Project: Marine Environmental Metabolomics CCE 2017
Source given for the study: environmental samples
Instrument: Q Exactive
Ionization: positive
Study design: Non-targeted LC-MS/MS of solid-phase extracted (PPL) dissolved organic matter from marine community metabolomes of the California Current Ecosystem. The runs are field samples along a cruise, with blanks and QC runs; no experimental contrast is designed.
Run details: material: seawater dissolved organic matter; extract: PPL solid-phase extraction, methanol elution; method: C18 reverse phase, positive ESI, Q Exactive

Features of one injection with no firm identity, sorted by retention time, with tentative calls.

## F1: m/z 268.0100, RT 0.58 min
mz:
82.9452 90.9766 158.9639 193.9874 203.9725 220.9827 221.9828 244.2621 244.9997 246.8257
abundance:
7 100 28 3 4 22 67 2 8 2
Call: Likely inorganic or metal-containing ion.

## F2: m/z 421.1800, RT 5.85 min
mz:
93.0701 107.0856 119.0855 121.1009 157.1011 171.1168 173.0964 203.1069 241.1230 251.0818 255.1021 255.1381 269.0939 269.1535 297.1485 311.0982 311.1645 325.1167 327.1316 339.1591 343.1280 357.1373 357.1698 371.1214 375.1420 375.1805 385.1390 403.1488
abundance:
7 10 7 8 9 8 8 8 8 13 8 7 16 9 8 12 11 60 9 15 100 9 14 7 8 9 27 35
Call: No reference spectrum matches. Formula: undetermined. Fragments with one fitting formula: 171.1168 C13H15+, 157.1011 C12H13+, 121.1009 C9H13+, 119.0855 C9H11+, 107.0856 C8H11+, 93.0701 C7H9+.

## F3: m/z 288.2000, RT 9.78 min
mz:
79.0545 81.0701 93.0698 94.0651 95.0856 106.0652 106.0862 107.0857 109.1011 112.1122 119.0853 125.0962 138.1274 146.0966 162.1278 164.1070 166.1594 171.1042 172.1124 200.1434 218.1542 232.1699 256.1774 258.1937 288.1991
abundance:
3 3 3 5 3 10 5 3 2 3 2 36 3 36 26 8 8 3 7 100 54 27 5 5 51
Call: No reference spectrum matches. Formula: undetermined. Fragments with one fitting formula: 166.1594 C11H20N+, 125.0962 C8H13O+, 106.0862 C4H12NO2+.

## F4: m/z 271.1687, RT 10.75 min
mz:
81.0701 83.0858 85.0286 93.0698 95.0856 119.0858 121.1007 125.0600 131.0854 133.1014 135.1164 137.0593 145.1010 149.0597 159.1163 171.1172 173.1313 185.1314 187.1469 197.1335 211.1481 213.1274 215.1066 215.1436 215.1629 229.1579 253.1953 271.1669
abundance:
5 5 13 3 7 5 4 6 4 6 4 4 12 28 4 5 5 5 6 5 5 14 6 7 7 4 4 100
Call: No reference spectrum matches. Tentative formulas, best first: C18H23O2+ (78% of fragment height). Assuming C18H23O2+: peaks explained: 229.1579 C16H21O+, 215.1436 C15H19O+, 215.1066 C14H15O2+, 213.1274 C15H17O+, 211.1481 C16H19+, 171.1172 C13H15+, 159.1163 C12H15+, 149.0597 C9H9O2+, 145.1010 C11H13+, 137.0593 C8H9O2+, 135.1164 C10H15+, 133.1014 C10H13+, 131.0854 C10H11+, 125.0600 C7H9O2+, 121.1007 C9H13+, 119.0858 C9H11+, 95.0856 C7H11+, 93.0698 C7H9+, 85.0286 C4H5O2+, 83.0858 C6H11+, 81.0701 C6H9+. Neutral losses: C2H2O to 229.1579, C4H8 to 215.1066, C2H4O2 to 211.1481.

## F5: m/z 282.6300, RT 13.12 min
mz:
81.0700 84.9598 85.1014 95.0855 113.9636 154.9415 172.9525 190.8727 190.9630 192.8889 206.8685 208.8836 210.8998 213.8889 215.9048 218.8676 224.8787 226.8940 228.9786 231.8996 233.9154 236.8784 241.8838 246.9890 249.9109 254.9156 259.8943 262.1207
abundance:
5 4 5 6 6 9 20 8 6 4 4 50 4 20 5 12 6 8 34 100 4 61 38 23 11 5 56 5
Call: Likely inorganic or metal-containing ion.
